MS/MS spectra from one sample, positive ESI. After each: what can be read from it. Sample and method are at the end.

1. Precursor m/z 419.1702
Strong (> 50 %): 167.0704 [C9H11O3+], 181.0495 [C9H9O4+], 299.0557, 315.0859, 329.0656, 330.1093, 383.0764 | Medium (10–50 %): 55.0187 [C3H3O+], 79.0548 [C6H7+], 137.0232 [C7H5O3+], 177.0547 [C10H9O3+], 191.0703 [C11H11O3+], 209.0808 [C11H13O4+], 249.1123 [C14H17O4+], 300.0626 [C16H12O6+•], 311.0545, 313.0711, 325.0705, 337.0701, 353.0657, 401.0863, 401.1604 [C22H25O7+ (H2O lost)]
Result: Ion formula C22H27O8+; adduct and structure open. Likely class: Furanoid lignans. Estimated probability 0.99. Collision energy 27.5.

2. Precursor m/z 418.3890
Strong (> 50 %): 418.3894 [C24H52NO4+ precursor] | Medium (10–50 %): 70.0660 [C4H8N+], 356.3525 [C22H46NO2+ (C2H6O2 lost)] | Weak (≤ 10 %): 57.0708 [C4H9+], 58.0661 [C3H8N+], 71.0863 [C5H11+], 72.0816 [C4H10N+], 84.0816 [C5H10N+], 86.0973 [C5H12N+], 88.0763 [C4H10NO+], 102.0919 [C5H12NO+], 132.1022 [C6H14NO2+], 146.1178 [C7H16NO2+], 268.3011 [C18H38N+], 294.3165, 312.3264 [C20H42NO+]
Result: [M+H]+ of C24H51NO4; probably CCCCCCCCCCCCCCCCN(CCOCCO)CCOCCO or a near isomer. Likely class: Organonitrogen compounds. Estimated probability 0.74. Collision energy 27.5.
Candidates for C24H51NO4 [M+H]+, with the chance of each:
- CCCCCCCCCCCCCCCCN(CCOCCO)CCOCCO (74%)
- none of these (26%)

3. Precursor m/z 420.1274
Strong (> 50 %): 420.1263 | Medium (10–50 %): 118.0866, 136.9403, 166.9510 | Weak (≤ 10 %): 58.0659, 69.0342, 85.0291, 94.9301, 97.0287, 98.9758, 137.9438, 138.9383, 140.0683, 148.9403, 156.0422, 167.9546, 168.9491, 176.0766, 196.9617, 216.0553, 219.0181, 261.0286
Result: Low-mass fragments fit 118.0866 C5H12NO2+, 97.0287 C5H5O2+. Collision energy 27.5.

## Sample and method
Organism listed for the study: Phyllostachys edulis
MS platform: Q Exactive
Study: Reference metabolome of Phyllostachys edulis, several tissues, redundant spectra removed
